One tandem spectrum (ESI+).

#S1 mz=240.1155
55.0550 (46.9) <C4H7+>
56.9656 (45.5)
57.0706 (78.8) <C4H9+>
69.0707 (100.0) <C5H9+>
71.0862 (47.3) <C5H11+>
81.0705 (59.8) <C6H9+>
83.0860 (74.3) <C6H11+>
95.0858 (63.2) <C7H11+>
97.1016 (46.5) <C7H13+>
149.0121 (72.0)
Assignment: Tentative composition C13H19ClNO+. A better scan would help confirm this. Confidence 0.74. RT 8.6 min.

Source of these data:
Source given for the study: chemicals
MS platform: Q Exactive Plus
Preparation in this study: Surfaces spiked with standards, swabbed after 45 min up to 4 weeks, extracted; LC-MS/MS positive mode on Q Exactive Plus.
Setting: Bench surface
Material: phenylacetyl L-glutamine
Time: 45 min
Dose: 1 uM
Project: Swabbing Project Massive Documents data
Tags: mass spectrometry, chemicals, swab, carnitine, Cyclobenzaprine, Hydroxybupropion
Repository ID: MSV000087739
